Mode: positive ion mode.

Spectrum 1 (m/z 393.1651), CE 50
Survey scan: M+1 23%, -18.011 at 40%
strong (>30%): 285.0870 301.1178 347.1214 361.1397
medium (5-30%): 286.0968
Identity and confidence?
Ion formula probably C19H25N2O7+. Another ion of the same compound would help confirm this. Confidence 0.65. Observed at 0.9 min.
Peak formulas, by exact mass: 301.1178: C16H17N2O4+ (C3H8O3 lost); 361.1397: C18H21N2O6+ (CH4O lost)

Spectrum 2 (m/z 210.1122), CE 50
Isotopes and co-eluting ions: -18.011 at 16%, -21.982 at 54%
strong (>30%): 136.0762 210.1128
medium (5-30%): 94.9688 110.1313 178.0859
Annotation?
C11H16NO3+; most likely C11H15NO3 as [M+H]+. No structure assigned. Confidence 0.79. Observed at 0.8 min.
Ranked candidates for C11H15NO3 [M+H]+: methyl 4-acetyl-1,2,5-trimethylpyrrole-3-carboxylate, COC(=O)c1c(C(C)=O)c(C)n(C)c1C (28%); Luteoethanone A, COC1=CC(C(C)=O)=CN(C)C12OC2C (6%); methyl 3-(5-formyl-2,4-dimethyl-1H-pyrrol-3-yl)propanoate, COC(=O)CCc1c(C)[nH]c(C=O)c1C (4%); not listed (62%)
Peak formulas, by exact mass: 136.0762: C8H10NO+ (C3H6O2 lost); 178.0859: C10H12NO2+ (CH4O lost); 210.1128: precursor

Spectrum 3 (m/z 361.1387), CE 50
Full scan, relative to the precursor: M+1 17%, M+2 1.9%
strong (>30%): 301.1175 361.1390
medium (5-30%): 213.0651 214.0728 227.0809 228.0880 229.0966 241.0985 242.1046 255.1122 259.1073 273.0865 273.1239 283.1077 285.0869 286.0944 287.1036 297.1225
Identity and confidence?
C18H21N2O6+; most likely C18H20N2O6 as [M+H]+. No structure assigned. Confidence 0.86. Observed at 0.9 min.
Peak formulas, by exact mass: 213.0651: C12H9N2O2+ (C6H12O4 lost); 214.0728: C12H10N2O2+•; 227.0809: C13H11N2O2+ (C5H10O4 lost); 229.0966: C13H13N2O2+ (C5H8O4 lost); 255.1122: C15H15N2O2+ (C3H6O4 lost); 259.1073: C14H15N2O3+ (C4H6O3 lost); 273.0865: C14H13N2O4+ (C4H8O2 lost); 273.1239: C15H17N2O3+ (C3H4O3 lost); 283.1077: C16H15N2O3+ (C2H6O3 lost); 285.0869: C15H13N2O4+ (C3H8O2 lost); 286.0944: C15H14N2O4+•; 297.1225: C17H17N2O3+ (CH2O2 + H2O lost); 301.1175: C16H17N2O4+ (C2H4O2 lost); 361.1390: precursor

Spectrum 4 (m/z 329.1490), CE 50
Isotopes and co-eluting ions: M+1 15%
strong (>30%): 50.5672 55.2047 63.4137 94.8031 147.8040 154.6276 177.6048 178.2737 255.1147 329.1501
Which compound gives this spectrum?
The ion is C18H21N2O4+. This scan alone may not settle the call. Some main peaks are unassigned, so the spectrum may be mixed. Observed at 0.9 min.

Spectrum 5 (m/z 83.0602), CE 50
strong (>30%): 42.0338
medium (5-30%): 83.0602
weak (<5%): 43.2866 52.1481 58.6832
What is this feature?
The ion is C4H7N2+. This scan alone may not settle the call. Confidence 0.98. Observed at 0.8 min.
Peak formulas, by exact mass: 42.0338: C2H4N+ (C2H3N lost); 83.0602: precursor

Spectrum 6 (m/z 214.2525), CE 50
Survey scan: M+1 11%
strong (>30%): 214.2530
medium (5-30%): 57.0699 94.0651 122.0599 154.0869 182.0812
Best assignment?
The ion is C14H32N+. Observed at 0.9 min.

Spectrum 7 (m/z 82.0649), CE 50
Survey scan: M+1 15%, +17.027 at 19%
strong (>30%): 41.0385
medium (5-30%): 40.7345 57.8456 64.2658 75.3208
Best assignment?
The ion is C5H8N+. This scan alone may not settle the call. Confidence 0.96. Observed at 0.8 min.
Peak formulas, by exact mass: 41.0385: C3H5+ (C2H3N lost)

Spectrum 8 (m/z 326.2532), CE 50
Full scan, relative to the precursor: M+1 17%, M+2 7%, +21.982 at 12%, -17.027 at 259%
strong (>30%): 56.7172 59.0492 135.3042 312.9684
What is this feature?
The ion is C15H36NO6+. Another ion of the same compound would help confirm this. Confidence 0.98. Observed at 0.8 min.
Peak formulas, by exact mass: 59.0492: C3H7O+

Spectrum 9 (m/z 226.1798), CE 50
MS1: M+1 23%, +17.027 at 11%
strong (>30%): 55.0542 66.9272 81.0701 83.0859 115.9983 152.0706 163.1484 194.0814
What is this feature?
Ion formula probably C13H24NO2+. Confidence 0.75. Observed at 0.9 min.
Peak formulas, by exact mass: 55.0542: C4H7+ (C9H17NO2 lost); 81.0701: C6H9+ (C7H15NO2 lost); 83.0859: C6H11+ (C7H13NO2 lost); 163.1484: C12H19+ (CH5NO2 lost)

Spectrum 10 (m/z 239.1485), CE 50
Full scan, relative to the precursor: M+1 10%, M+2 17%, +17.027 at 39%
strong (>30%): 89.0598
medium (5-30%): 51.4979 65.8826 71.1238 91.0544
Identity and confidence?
Tentatively pentaethylene glycol, OCCOCCOCCOCCOCCO (C10H22O6, [M+H]+). Confidence 0.52. Observed at 0.9 min.
Ranked candidates for C10H22O6 [M+H]+: pentaethylene glycol, OCCOCCOCCOCCOCCO (52%); not listed (48%)
Peak formulas, by exact mass: 89.0598: C4H9O2+ (C6H14O4 lost); 91.0544: C7H7+ (C3H16O6 lost)

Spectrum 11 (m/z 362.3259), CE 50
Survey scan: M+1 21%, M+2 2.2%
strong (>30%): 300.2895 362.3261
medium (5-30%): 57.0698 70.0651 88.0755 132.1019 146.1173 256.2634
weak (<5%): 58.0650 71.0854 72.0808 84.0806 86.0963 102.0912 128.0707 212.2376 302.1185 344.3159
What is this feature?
Tentatively CCCCCCCCCCCCN(CCOCCO)CCOCCO or a related isomer (C20H43NO4, [M+H]+). Likely class: Organonitrogen compounds. Confidence 0.55. Observed at 0.9 min.
Ranked candidates for C20H43NO4 [M+H]+: CCCCCCCCCCCCN(CCOCCO)CCOCCO (55%); not listed (45%)
Peak formulas, by exact mass: 57.0698: C4H9+; 58.0650: C3H8N+; 70.0651: C4H8N+; 71.0854: C5H11+; 84.0806: C5H10N+; 86.0963: C5H12N+; 88.0755: C4H10NO+; 102.0912: C5H12NO+; 128.0707: C6H10NO2+; 132.1019: C6H14NO2+; 146.1173: C7H16NO2+; 212.2376: C14H30N+ (C6H14O4 lost); 256.2634: C16H34NO+ (C4H10O3 lost); 300.2895: C18H38NO2+ (C2H6O2 lost); 362.3261: precursor

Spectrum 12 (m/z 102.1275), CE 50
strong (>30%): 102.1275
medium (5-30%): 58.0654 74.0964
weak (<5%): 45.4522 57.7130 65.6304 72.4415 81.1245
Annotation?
C6H16N+; most likely C6H15N as [M+H]+. No structure assigned. Likely class: Organonitrogen compounds. Confidence 0.91. Observed at 0.8 min.
Ranked candidates for C6H15N [M+H]+: Triethylamine, CCN(CC)CC (45%); not listed (55%)
Peak formulas, by exact mass: 58.0654: C3H8N+ (C3H8 lost); 74.0964: C4H12N+ (C2H4 lost); 102.1275: precursor

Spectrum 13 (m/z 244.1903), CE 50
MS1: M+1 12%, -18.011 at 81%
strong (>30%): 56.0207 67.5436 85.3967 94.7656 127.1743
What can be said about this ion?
The ion is C13H26NO3+. This scan alone may not settle the call. Some main peaks are unassigned, so the spectrum may be mixed. Observed at 0.9 min.

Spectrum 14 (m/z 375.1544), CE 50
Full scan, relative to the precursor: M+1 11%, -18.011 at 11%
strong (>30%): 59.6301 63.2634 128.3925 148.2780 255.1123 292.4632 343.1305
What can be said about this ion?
The ion is C19H23N2O6+. This scan alone may not settle the call. Some main peaks are unassigned, so the spectrum may be mixed. Observed at 0.8 min.

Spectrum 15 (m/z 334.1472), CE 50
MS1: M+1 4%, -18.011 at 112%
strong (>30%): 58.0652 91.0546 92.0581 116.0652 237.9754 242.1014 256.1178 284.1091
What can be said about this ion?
Ion formula probably C17H21N2O5+. What was isolated is the M+1 isotope of that ion. Confidence 0.89. Observed at 0.9 min.

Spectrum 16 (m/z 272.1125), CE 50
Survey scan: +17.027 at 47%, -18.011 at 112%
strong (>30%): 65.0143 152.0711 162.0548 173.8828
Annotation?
C12H18NO6+; most likely C12H17NO6 as [M+H]+. No structure assigned. This scan alone may not settle the call. Confidence 0.83. Observed at 0.9 min.
Peak formulas, by exact mass: 152.0711: C8H10NO2+ (C4H8O4 lost); 162.0548: C9H8NO2+ (C3H10O4 lost)

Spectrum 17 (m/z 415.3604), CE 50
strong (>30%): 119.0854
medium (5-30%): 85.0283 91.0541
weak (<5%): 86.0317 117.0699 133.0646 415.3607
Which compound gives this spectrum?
The ion is C24H48NO4+. Likely class: Fatty Acyls. What was isolated is the M+1 isotope of that ion. Confidence 0.98. The spectrum may be mixed. Observed at 0.9 min.

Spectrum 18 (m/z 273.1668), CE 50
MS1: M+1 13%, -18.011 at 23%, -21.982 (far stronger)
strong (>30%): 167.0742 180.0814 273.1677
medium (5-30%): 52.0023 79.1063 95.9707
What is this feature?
The ion is C12H26NaO5+. Another ion of the same compound would help confirm this. Some main peaks are unassigned, so the spectrum may be mixed. Observed at 0.9 min.

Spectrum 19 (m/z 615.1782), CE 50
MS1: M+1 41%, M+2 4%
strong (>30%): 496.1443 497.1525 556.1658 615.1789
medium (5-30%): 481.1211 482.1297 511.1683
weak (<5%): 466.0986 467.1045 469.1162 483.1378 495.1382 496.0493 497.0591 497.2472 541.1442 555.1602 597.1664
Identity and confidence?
Formula candidates: C27H32N2NaO13+ 0.42. Observed at 0.9 min.

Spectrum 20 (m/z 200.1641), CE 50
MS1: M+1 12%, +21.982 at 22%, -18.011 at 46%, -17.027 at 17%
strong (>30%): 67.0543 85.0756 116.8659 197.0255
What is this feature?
The ion is C11H22NO2+. Some main peaks are unassigned, so the spectrum may be mixed. Observed at 0.9 min.

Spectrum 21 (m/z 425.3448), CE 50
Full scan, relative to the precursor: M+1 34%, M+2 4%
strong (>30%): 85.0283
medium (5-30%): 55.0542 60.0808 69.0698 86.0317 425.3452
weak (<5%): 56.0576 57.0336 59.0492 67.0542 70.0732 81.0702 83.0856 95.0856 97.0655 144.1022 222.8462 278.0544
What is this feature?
The ion is C25H46NO4+. Likely class: Fatty Acyls. What was isolated is the M+1 isotope of that ion. Confidence 0.97. Observed at 0.9 min.

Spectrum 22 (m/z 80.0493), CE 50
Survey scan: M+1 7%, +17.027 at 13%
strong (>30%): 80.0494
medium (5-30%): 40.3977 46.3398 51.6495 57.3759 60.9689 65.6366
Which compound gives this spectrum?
The ion is C5H6N+. May be an in-source fragment. Observed at 0.8 min.

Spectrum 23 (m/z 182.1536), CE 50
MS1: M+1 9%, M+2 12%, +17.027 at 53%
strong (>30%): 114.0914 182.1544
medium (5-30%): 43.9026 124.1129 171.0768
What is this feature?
C11H20NO+; most likely C11H19NO as [M+H]+. No structure assigned. Confidence 0.79. Observed at 0.8 min.
Peak formulas, by exact mass: 114.0914: C6H12NO+ (C5H8 lost); 124.1129: C8H14N+ (C3H6O lost); 182.1544: precursor

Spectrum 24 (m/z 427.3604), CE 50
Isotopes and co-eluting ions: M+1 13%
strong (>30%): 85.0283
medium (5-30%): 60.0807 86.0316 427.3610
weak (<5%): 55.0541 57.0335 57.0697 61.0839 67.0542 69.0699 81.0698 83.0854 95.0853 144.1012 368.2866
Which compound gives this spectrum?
The ion is C25H48NO4+. Likely class: Fatty Acyls. What was isolated is the M+1 isotope of that ion. Confidence 0.97. Observed at 0.9 min.

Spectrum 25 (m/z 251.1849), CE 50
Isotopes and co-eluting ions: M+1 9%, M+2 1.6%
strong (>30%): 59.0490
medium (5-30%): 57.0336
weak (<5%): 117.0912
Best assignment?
Tentatively Tetrapropylene glycol, CC(O)COC(C)COC(C)COC(C)CO (C12H26O5, [M+H]+). Likely class: Organooxygen compounds. Confidence 0.53. Observed at 0.9 min.
Ranked candidates for C12H26O5 [M+H]+: Tetrapropylene glycol, CC(O)COC(C)COC(C)COC(C)CO (53%); CC(O)COCC(C)OC(C)COCC(C)O (7%); 1-[2-[2-(2-hydroxypropoxy)propoxy]propoxy]propan-2-ol, CC(O)COCC(C)OCC(C)OCC(C)O (6%); 3-[3-[3-(3-hydroxypropoxy)propoxy]propoxy]propan-1-ol, OCCCOCCCOCCCOCCCO (4%); not listed (30%)
Peak formulas, by exact mass: 57.0336: C3H5O+ (C9H22O4 lost); 59.0490: C3H7O+ (C9H20O4 lost)

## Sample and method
Organism or sample type: Homo sapiens (uninfected)
MS platform: Thermo Orbitrap Exploris 240
Dose: 41 µM
Time: 8 h
Material: red blood cells
Health: uninfected
Sample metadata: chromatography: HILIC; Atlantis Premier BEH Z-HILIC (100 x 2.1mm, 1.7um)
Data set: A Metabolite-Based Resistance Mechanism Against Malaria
